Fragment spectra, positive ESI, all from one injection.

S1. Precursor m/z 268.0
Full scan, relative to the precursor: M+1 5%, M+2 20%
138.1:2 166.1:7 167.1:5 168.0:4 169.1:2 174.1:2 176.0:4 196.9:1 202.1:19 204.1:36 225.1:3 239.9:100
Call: Likely inorganic or metal-containing ion. A better scan would help confirm this. Eluted at 301 s. Collision energy 35.

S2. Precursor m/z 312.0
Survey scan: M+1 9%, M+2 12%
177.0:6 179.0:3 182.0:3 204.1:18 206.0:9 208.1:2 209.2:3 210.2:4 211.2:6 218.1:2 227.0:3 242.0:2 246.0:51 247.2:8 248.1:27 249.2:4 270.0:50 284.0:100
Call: Likely inorganic or metal-containing ion. A better scan would help confirm this. Eluted at 303 s. Collision energy 35.

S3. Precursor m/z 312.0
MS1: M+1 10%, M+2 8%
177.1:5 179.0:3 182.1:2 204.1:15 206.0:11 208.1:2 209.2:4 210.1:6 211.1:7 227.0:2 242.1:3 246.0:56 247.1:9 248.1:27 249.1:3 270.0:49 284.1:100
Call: Likely inorganic or metal-containing ion. A better scan would help confirm this. Eluted at 299 s. Collision energy 35.

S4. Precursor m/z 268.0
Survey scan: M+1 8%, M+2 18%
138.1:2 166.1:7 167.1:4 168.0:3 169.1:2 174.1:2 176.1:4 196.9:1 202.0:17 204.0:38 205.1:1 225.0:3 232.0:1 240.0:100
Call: Likely inorganic or metal-containing ion. A better scan would help confirm this. Eluted at 293 s. Collision energy 35.

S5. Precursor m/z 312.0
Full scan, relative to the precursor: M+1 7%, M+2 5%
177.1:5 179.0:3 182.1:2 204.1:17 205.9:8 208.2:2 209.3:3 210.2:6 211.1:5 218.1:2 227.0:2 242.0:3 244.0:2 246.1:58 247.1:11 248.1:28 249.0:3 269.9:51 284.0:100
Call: Likely inorganic or metal-containing ion. A better scan would help confirm this. Eluted at 296 s. Collision energy 35.

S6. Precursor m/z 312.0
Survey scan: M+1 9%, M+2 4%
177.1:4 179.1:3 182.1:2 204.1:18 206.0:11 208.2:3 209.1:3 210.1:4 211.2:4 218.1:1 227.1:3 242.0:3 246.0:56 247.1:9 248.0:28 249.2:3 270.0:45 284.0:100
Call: Likely inorganic or metal-containing ion. A better scan would help confirm this. Eluted at 301 s. Collision energy 35.

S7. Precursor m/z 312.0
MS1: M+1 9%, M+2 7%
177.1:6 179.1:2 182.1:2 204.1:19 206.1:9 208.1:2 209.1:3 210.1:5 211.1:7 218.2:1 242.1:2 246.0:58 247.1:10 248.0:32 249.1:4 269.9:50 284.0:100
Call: Likely inorganic or metal-containing ion. A better scan would help confirm this. Eluted at 294 s. Collision energy 35.

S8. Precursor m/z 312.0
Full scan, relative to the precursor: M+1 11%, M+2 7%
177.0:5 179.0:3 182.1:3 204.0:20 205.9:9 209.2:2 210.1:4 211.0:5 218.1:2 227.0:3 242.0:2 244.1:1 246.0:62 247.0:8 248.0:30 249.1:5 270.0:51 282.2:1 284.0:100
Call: Likely inorganic or metal-containing ion. A better scan would help confirm this. Eluted at 291 s. Collision energy 35.

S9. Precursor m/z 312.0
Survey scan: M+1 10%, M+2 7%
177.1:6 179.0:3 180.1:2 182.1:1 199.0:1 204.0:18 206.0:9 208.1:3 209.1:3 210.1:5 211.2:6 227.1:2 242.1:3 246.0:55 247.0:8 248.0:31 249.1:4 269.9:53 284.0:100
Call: Likely inorganic or metal-containing ion. Eluted at 298 s. Collision energy 35.

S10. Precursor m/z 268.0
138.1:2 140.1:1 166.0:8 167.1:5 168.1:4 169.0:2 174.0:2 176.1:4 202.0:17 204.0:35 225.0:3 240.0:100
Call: Likely inorganic or metal-containing ion. A better scan would help confirm this. Eluted at 296 s. Collision energy 35.

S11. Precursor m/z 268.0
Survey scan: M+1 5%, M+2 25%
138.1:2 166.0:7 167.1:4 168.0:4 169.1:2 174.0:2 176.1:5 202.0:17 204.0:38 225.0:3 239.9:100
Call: Likely inorganic or metal-containing ion. A better scan would help confirm this. Eluted at 291 s. Collision energy 35.

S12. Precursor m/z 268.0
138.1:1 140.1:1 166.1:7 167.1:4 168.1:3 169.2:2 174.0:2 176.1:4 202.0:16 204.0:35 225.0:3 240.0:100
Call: Likely inorganic or metal-containing ion. A better scan would help confirm this. Eluted at 290 s. Collision energy 35.

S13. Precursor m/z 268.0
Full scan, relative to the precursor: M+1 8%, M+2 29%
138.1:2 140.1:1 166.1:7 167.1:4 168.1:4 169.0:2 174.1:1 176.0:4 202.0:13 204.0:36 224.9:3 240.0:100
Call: Likely inorganic or metal-containing ion. A better scan would help confirm this. Eluted at 295 s. Collision energy 35.

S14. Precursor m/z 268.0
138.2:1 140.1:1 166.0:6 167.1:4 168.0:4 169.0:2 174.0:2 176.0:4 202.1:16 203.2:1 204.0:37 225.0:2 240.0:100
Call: Likely inorganic or metal-containing ion. Eluted at 298 s. Collision energy 35.

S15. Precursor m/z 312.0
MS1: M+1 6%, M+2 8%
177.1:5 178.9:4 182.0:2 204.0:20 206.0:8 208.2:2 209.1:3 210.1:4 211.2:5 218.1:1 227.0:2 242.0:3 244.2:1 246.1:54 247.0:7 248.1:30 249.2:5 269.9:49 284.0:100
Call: Likely inorganic or metal-containing ion. A better scan would help confirm this. Eluted at 293 s. Collision energy 35.

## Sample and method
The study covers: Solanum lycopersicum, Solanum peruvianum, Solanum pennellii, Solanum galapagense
MS platform: LTQ-FT (Thermo Fisher Scientific)
This injection: organism: Solanum lycopersicum; tissue: fruit; cultivar: Furikoma
Title: Comparison of fruit metabolites among tomato varieties 2
